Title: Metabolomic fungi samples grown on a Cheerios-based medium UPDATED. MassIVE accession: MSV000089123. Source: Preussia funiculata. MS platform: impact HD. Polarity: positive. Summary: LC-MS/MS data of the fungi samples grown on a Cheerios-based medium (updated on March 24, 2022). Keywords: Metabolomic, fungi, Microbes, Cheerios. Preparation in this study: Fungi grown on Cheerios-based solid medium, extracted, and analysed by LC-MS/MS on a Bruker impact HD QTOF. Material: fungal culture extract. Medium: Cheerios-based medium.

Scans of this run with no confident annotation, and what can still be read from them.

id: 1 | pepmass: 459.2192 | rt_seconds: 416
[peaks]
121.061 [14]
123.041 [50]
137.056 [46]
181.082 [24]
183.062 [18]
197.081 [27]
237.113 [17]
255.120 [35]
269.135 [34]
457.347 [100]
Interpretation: Likely magnesium adduct ion: MgC16H38N3O8Cl+. Confidence 0.85.

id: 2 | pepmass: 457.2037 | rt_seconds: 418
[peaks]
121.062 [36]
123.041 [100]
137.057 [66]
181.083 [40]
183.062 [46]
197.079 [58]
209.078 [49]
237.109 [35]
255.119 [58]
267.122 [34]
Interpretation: C20H34NaO10+; most likely C20H34O10 as [M+Na]+. No structure assigned. This scan alone may not settle the call. Confidence 0.75.

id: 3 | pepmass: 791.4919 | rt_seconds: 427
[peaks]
123.040 [6]
137.057 [4]
195.099 [3]
197.078 [4]
209.079 [5]
237.111 [4]
255.117 [5]
295.154 [3] = C16H23O5+
735.438 [4]
791.493 [100] = C42H72NaO12+ (precursor)
Interpretation: Ion formula probably C42H72NaO12+. This scan alone may not settle the call. Confidence 0.68.

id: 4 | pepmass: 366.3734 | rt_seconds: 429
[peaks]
123.041 [6]
183.062 [5]
209.076 [5]
237.112 [6]
284.295 [100] = C18H38NO+ (C6H10 lost)
285.298 [18]
366.372 [22] = C24H48NO+ (precursor)
Interpretation: C24H48NO+; most likely C24H47NO as [M+H]+. No structure assigned. This scan alone may not settle the call. Confidence 0.77.

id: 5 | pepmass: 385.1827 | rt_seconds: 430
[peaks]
121.062 [33]
123.041 [55]
137.056 [24]
179.070 [15]
181.083 [30]
183.064 [39]
197.078 [16]
237.111 [17]
253.105 [15] = C11H18NaO5+ (C6H12O3 lost)
255.120 [100]
Interpretation: Ion formula probably C17H30NaO8+. Confidence 0.60.

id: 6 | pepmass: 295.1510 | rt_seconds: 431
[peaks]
123.041 [23]
179.067 [78]
181.083 [12]
207.100 [15]
235.093 [16] = C11H16NaO4+ (C3H8O lost)
235.127 [12]
237.110 [100]
293.137 [17]
293.177 [26]
295.150 [29] = C14H24NaO5+ (precursor)
Interpretation: Ion formula probably C14H24NaO5+. Confidence 0.80.
Candidates for C14H24O5 [M+Na]+, with the chance of each: 15% 1,2-bis[(4S)-2,2-dimethyl-1,3-dioxolan-4-yl]but-3-en-2-ol, C=CC(O)(CC1COC(C)(C)O1)C1COC(C)(C)O1; 85% none of these

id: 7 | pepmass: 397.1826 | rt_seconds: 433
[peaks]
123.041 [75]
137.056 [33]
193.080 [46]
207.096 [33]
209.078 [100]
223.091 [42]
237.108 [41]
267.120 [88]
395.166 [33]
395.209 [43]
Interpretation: C18H30NaO8+; most likely C18H30O8 as [M+Na]+. No structure assigned. This scan alone may not settle the call. Confidence 0.84.

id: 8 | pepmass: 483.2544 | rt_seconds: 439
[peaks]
121.061 [39]
123.042 [100]
137.057 [39]
181.082 [59]
195.101 [57]
209.077 [61]
223.095 [41]
237.109 [78]
293.135 [48] = C14H22NaO5+ (C9H18O4 lost)
295.150 [54] = C14H24NaO5+ (C9H16O4 lost)
Interpretation: Ion formula probably C23H40NaO9+. This scan alone may not settle the call. Confidence 0.69.
